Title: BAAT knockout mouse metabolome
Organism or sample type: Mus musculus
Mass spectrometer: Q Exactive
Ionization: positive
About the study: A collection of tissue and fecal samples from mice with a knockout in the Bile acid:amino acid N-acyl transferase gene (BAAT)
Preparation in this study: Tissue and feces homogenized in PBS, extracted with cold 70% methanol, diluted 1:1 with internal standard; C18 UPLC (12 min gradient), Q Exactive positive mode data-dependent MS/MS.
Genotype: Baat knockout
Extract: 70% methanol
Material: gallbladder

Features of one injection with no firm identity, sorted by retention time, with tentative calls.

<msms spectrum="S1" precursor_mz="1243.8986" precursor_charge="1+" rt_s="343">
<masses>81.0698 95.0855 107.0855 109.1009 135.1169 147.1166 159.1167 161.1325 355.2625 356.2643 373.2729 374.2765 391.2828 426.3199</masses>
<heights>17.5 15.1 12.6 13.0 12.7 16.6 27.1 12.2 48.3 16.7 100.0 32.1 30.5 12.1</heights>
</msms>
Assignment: Small ions: 161.1325 C12H17+, 147.1166 C11H15+, 135.1169 C10H15+, 109.1009 C8H13+, 107.0855 C8H11+, 95.0855 C7H11+, 81.0698 C6H9+.

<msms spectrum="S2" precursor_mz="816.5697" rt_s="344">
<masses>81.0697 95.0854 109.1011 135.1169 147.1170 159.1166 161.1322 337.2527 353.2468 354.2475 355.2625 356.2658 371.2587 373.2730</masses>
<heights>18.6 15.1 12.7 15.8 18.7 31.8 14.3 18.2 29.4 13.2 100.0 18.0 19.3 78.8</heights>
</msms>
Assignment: Small ions: 161.1322 C12H17+, 147.1170 C11H15+, 135.1169 C10H15+, 109.1011 C8H13+, 95.0854 C7H11+, 81.0697 C6H9+.

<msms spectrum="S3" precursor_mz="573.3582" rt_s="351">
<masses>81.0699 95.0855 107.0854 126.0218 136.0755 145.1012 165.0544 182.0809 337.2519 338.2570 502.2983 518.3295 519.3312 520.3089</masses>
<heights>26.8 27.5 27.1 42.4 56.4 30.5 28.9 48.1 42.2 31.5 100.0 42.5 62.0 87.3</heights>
<annotation>"C6H9+" "C7H11+" "C8H11+" "C2H8NO3S+" "C8H10NO+" "" "C9H9O3+" "C9H12NO3+" "C16H37N2O3S+" "C19H34N2O3+•" "C29H44NO4S+ (loss of H9NO3)" "" "" "C29H46NO5S+ (loss of 2 H2O + NH3)"</annotation>
</msms>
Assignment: C29H53N2O7S+; most likely C29H49NO7S as [M+NH4]+. No structure assigned. Likely class: Steroids and steroid derivatives. This scan alone may not settle the call. Estimated probability 0.82.

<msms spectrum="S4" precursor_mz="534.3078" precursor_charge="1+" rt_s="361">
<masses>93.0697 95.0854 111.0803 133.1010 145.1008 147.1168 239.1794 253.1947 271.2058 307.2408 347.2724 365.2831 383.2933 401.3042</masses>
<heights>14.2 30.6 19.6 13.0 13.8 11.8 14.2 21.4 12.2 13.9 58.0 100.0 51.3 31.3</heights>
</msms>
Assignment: Formula candidates: C29H44NO8+ 0.22. Small ions: 147.1168 C11H15+, 111.0803 C7H11O+, 95.0854 C7H11+, 93.0697 C7H9+.

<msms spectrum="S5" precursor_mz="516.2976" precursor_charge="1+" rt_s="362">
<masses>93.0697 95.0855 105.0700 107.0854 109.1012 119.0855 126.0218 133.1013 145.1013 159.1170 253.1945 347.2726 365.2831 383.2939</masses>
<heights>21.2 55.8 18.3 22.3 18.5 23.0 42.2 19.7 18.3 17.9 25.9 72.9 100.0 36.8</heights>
<annotation>"C7H9+" "C7H11+" "C8H9+" "C8H11+" "C8H13+" "C9H11+" "C2H8NO3S+" "" "" "" "C19H25+" "" "" ""</annotation>
</msms>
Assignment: Composition C26H46NO7S+; not identified further. Likely class: Steroids and steroid derivatives. Estimated probability 0.97.

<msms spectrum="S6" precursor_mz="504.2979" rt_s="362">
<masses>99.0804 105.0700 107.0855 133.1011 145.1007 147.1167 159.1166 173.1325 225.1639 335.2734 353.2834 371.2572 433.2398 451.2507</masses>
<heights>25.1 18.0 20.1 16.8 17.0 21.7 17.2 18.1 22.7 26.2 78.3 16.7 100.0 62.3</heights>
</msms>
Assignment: Small ions: 173.1325 C13H17+, 147.1167 C11H15+, 107.0855 C8H11+, 105.0700 C8H9+, 99.0804 C6H11O+.

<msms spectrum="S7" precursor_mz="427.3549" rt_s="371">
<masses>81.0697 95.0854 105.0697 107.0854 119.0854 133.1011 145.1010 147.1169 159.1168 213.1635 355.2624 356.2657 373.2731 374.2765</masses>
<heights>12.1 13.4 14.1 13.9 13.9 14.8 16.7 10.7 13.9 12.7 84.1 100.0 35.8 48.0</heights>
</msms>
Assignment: Small ions: 147.1169 C11H15+, 119.0854 C9H11+, 107.0854 C8H11+, 105.0697 C8H9+, 95.0854 C7H11+, 81.0697 C6H9+.

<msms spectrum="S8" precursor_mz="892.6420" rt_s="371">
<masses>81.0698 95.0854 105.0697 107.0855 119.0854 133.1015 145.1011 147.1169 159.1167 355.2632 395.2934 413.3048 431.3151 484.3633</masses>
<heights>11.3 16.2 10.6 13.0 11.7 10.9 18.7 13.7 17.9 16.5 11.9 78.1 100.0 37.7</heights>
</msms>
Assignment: Small ions: 147.1169 C11H15+, 119.0854 C9H11+, 107.0855 C8H11+, 105.0697 C8H9+, 95.0854 C7H11+, 81.0698 C6H9+.
